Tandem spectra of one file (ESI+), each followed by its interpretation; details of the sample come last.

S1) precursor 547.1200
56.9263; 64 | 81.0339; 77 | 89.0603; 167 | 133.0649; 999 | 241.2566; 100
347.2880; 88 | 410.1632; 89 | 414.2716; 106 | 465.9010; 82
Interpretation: Formula candidates: C16H29N4O13P2+ (score 0.12, explains 57%). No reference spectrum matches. Elutes at 4.2 min.

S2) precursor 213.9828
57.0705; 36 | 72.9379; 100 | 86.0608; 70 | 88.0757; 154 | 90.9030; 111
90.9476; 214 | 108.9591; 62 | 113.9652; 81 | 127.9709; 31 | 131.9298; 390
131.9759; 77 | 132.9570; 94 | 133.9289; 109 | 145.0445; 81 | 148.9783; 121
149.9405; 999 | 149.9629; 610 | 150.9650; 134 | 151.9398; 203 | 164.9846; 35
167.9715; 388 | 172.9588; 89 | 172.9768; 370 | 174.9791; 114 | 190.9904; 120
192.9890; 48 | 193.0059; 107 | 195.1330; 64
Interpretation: Likely inorganic or metal-containing ion. Elutes at 4.4 min.

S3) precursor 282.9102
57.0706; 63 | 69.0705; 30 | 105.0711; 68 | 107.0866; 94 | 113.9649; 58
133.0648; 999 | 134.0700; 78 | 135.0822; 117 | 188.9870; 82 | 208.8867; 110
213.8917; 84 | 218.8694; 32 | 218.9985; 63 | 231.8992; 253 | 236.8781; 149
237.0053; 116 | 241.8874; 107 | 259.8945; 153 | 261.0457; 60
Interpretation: Likely inorganic or metal-containing ion. This scan alone may not settle the call. Elutes at 4.5 min.

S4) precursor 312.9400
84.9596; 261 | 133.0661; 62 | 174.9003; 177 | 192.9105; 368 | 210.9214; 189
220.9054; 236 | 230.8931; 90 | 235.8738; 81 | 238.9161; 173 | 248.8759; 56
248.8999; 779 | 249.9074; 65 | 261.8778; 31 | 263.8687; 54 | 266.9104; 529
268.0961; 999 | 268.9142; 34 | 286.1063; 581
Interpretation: Likely inorganic or metal-containing ion. Elutes at 4.6 min.

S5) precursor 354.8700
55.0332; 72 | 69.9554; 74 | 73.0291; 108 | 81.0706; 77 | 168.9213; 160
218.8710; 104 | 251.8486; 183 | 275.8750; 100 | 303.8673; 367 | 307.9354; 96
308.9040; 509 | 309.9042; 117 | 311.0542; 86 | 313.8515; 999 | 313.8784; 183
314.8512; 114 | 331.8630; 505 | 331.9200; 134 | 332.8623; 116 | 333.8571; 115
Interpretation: Likely inorganic or metal-containing ion. Elutes at 4.6 min.

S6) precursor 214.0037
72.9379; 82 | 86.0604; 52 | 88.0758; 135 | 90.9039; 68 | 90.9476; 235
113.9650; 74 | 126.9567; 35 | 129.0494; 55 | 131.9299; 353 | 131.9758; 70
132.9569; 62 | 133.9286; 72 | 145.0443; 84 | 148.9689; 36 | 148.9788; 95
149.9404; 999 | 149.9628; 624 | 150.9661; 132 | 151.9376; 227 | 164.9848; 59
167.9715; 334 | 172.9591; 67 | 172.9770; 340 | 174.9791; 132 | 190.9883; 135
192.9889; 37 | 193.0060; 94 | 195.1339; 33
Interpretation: Likely inorganic or metal-containing ion. Elutes at 4.6 min.

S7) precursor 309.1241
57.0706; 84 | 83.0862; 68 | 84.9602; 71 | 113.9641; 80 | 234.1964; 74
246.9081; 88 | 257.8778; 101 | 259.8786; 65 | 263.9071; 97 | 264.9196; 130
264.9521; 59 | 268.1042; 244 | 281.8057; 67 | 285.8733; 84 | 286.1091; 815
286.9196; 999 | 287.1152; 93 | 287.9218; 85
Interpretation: No confident formula. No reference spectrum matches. Elutes at 4.7 min.

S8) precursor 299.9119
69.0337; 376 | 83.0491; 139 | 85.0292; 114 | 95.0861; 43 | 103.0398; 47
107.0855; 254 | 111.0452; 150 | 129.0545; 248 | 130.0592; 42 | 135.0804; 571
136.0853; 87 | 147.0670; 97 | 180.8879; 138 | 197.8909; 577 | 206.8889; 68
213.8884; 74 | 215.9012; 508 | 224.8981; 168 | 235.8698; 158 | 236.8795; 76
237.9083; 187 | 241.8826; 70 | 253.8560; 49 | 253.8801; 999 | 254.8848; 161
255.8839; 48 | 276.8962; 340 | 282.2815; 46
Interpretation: Likely inorganic or metal-containing ion. Elutes at 4.8 min.

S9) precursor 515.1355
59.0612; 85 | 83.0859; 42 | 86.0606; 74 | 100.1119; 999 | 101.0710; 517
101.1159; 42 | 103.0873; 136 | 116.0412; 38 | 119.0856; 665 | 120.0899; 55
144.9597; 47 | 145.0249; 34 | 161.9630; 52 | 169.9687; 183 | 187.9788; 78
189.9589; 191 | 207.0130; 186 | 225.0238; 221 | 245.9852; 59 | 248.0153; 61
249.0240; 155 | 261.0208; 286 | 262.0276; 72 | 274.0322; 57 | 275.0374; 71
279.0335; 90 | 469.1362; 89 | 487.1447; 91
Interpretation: No confident formula. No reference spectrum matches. Elutes at 4.8 min.

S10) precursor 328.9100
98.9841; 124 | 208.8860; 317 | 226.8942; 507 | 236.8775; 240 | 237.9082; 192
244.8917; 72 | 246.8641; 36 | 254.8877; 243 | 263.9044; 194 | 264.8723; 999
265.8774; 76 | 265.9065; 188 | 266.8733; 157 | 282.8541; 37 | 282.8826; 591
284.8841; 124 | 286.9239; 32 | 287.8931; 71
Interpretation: Likely inorganic or metal-containing ion. Elutes at 4.8 min.

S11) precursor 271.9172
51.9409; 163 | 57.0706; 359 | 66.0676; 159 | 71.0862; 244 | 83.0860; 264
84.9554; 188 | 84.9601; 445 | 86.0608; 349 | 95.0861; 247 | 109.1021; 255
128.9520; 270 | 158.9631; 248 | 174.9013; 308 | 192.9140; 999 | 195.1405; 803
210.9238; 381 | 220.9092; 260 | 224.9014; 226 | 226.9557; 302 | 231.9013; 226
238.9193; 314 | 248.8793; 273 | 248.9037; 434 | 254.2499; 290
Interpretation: Likely inorganic or metal-containing ion. This scan alone may not settle the call. Elutes at 4.9 min.

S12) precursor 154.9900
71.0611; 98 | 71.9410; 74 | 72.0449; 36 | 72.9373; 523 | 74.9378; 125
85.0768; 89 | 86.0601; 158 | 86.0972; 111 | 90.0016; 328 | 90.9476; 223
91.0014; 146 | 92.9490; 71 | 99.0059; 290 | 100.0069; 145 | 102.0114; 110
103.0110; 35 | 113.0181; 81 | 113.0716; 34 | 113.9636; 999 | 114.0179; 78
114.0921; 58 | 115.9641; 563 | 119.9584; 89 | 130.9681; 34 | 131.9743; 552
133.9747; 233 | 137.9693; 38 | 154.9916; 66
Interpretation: Likely inorganic or metal-containing ion. Elutes at 5.3 min.

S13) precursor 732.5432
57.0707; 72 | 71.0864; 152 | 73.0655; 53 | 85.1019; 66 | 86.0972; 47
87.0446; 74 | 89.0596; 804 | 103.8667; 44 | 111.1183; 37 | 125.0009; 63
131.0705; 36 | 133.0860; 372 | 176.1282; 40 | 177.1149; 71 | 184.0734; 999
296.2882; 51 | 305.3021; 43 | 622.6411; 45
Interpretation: No confident formula. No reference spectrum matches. Elutes at 5.4 min.

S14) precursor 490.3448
54.9918; 33 | 57.0706; 42 <C4H9+> | 58.0810; 34 | 81.0701; 50 <C6H9+> | 82.9456; 166
89.0603; 50 | 90.9775; 173 | 158.9658; 61 | 249.0695; 93 | 255.0593; 52
278.7301; 43 | 303.8299; 43 | 305.1290; 331 <C17H22O3P+ (loss of C12H27N)> | 361.1930; 999 <C21H30O3P+ (loss of C8H19N)> | 362.2020; 267 <C21H31O3P+•>
417.2552; 397 <C25H38O3P+ (loss of C4H11N)> | 418.2626; 79 | 473.3270; 181 | 474.3366; 52
Interpretation: Ion formula probably C29H49NO3P+. Elutes at 5.9 min.
Ranked candidates for C29H45O3P [M+NH4]+: CC(C)(C)c1ccc(OP(C)(=O)Oc2ccc(C(C)(C)C)cc2C(C)(C)C)c(C(C)(C)C)c1 (0.24); bis(2,4-ditert-butylphenyl) methyl phosphite, COP(Oc1ccc(C(C)(C)C)cc1C(C)(C)C)Oc1ccc(C(C)(C)C)cc1C(C)(C)C (0.07); something else (0.69)

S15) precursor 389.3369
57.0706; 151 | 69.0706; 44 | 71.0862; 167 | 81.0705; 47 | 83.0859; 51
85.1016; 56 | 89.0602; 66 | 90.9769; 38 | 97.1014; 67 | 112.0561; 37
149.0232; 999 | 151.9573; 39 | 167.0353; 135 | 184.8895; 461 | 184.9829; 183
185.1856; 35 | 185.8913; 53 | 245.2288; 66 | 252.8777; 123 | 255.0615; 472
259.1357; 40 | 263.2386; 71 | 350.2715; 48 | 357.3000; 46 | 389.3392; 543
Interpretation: No confident formula. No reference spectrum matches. Elutes at 6.0 min.

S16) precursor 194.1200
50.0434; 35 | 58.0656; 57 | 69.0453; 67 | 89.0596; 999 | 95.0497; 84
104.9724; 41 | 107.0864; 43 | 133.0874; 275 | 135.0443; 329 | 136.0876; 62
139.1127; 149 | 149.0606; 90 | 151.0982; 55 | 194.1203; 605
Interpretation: No confident formula. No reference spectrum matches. Elutes at 6.2 min.

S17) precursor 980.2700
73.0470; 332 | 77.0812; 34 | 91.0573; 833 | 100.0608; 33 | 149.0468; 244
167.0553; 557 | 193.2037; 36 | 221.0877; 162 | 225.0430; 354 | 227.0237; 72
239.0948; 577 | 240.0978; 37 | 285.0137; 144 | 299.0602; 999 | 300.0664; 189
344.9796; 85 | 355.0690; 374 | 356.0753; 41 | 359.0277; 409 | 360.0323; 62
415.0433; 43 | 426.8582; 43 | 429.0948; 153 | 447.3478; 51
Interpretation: Likely siloxane background ion. Elutes at 6.7 min.

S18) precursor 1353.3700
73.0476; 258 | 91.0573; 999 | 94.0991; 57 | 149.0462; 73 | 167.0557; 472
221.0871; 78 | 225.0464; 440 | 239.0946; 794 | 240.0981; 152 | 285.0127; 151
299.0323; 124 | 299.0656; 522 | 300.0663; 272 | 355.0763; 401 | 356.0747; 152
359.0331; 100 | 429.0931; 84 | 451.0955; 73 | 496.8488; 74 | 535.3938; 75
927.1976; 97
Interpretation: Likely siloxane background ion. Elutes at 6.7 min.

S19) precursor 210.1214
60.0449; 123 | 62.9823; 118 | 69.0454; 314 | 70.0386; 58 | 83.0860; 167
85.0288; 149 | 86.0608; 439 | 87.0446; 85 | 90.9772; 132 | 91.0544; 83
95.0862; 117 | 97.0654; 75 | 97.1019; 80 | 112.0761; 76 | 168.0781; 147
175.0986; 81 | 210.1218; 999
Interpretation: No confident formula. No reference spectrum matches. Elutes at 7.1 min.

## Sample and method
Acquired on: Q Exactive
Study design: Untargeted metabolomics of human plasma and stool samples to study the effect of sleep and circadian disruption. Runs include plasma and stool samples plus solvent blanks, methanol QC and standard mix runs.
Method: C18 RP-UHPLC, positive mode, Q Exactive
Run type: blank
Dataset: ONR HumanStudy
